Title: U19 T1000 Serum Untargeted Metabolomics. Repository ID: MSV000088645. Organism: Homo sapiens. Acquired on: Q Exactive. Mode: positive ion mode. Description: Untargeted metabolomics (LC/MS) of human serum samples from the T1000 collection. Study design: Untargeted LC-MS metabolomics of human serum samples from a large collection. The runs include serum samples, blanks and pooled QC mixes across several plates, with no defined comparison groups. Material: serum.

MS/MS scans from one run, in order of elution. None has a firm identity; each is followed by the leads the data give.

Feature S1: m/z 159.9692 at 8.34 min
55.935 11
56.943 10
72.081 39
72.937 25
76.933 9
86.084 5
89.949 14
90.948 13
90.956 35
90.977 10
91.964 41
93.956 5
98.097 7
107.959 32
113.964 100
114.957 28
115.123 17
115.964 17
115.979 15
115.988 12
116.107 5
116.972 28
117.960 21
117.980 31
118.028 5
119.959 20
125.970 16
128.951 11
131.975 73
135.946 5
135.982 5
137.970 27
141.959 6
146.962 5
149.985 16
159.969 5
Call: Likely inorganic or metal-containing ion. Estimated probability 0.80.

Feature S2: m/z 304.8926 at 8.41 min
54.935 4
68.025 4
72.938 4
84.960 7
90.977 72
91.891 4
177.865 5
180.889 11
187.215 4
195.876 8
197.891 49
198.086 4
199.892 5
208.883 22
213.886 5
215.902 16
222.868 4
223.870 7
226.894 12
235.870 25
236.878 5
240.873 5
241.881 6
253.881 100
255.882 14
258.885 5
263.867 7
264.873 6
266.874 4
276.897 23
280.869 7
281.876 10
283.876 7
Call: Likely inorganic or metal-containing ion. Estimated probability 0.80.

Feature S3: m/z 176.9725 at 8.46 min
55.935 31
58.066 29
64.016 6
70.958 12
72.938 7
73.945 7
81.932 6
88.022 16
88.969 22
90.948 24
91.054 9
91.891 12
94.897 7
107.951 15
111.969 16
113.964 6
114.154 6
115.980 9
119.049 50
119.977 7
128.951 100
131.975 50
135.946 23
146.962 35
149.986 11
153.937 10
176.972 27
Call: Likely inorganic or metal-containing ion. Estimated probability 0.80.

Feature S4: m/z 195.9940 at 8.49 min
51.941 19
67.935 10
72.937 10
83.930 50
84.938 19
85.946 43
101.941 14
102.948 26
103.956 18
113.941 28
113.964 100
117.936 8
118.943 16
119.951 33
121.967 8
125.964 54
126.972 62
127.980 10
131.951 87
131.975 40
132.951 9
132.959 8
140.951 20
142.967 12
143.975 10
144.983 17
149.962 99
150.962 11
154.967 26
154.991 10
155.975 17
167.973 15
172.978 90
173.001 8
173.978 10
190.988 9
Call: Likely inorganic or metal-containing ion. Estimated probability 0.80.

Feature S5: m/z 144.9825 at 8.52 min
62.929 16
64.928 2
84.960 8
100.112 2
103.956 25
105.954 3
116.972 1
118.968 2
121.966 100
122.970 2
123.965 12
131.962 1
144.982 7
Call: Likely inorganic or metal-containing ion. Estimated probability 0.80.

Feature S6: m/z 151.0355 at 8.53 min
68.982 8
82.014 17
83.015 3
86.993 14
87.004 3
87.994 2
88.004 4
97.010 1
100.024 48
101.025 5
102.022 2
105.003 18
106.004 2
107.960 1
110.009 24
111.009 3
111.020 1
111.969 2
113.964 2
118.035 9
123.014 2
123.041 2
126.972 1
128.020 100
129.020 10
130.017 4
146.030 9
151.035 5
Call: Likely magnesium adduct ion: MgC5H7N2O2+. Estimated probability 0.79.

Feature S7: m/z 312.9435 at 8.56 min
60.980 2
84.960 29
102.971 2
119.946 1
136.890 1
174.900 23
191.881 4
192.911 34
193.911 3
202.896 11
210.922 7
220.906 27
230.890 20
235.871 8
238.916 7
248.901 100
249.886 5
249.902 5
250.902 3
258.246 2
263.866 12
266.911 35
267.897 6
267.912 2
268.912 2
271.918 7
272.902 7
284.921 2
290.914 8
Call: Likely inorganic or metal-containing ion. Estimated probability 0.80.

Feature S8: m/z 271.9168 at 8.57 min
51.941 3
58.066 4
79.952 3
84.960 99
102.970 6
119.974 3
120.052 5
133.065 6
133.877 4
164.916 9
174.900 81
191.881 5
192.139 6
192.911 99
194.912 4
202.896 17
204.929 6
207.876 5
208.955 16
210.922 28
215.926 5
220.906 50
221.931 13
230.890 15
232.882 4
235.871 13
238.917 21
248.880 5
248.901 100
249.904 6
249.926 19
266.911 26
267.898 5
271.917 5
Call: Likely inorganic or metal-containing ion. Estimated probability 0.80.

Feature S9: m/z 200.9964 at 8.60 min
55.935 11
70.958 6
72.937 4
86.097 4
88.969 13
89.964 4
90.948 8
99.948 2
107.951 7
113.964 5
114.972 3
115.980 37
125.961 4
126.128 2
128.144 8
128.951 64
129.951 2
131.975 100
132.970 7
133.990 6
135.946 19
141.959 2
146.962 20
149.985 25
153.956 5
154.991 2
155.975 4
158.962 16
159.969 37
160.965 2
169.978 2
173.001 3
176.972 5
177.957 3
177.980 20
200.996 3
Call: Likely inorganic or metal-containing ion. Estimated probability 0.80.

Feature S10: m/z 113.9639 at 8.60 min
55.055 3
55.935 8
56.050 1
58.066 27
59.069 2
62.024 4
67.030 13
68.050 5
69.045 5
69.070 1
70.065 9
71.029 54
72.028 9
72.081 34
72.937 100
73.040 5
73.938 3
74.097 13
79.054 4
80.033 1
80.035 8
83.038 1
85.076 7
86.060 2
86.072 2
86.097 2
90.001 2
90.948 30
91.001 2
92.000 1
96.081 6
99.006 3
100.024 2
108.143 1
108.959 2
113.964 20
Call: Likely iron adduct ion: FeC2H4NO+. A better scan would help confirm this. Estimated probability 0.95.

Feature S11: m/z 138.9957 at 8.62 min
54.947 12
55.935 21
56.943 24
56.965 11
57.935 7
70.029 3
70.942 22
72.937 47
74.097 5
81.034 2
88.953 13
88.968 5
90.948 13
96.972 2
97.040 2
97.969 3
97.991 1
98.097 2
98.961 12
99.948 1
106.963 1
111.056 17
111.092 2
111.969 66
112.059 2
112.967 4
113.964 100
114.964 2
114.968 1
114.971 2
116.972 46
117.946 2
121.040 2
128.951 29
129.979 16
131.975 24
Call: Likely inorganic or metal-containing ion. Estimated probability 0.80.

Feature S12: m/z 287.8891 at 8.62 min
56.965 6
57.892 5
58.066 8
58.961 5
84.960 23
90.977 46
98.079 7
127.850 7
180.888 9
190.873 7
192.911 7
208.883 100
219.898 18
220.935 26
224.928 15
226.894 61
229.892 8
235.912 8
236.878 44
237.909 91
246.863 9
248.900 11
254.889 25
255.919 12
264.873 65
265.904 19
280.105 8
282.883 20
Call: Likely inorganic or metal-containing ion. Estimated probability 0.80.

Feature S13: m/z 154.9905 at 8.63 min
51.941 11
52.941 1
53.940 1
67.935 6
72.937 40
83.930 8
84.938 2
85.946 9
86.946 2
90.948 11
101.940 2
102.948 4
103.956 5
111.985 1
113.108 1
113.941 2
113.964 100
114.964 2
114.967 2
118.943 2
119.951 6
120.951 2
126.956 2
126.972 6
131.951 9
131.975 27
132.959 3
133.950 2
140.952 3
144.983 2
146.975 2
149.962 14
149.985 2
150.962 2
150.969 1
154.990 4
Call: Likely inorganic or metal-containing ion. Estimated probability 0.80.

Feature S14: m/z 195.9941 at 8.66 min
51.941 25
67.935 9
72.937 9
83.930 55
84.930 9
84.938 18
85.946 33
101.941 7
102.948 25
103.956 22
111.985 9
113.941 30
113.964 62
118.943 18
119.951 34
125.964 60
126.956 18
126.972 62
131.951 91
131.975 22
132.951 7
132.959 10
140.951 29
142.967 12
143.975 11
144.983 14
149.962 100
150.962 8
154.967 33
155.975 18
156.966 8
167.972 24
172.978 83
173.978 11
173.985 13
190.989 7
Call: Likely inorganic or metal-containing ion. Estimated probability 0.80.

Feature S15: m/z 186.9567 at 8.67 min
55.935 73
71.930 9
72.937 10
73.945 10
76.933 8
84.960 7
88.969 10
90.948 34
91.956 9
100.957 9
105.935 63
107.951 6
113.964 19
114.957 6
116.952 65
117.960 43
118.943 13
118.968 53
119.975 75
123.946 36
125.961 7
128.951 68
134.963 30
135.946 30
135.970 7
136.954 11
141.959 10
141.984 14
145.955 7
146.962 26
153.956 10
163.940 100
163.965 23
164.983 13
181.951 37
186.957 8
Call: Likely inorganic or metal-containing ion. Estimated probability 0.80.

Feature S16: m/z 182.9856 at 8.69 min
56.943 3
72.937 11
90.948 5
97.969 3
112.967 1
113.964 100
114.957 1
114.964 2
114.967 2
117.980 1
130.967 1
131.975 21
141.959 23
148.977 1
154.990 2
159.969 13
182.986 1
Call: Likely inorganic or metal-containing ion. Estimated probability 0.80.
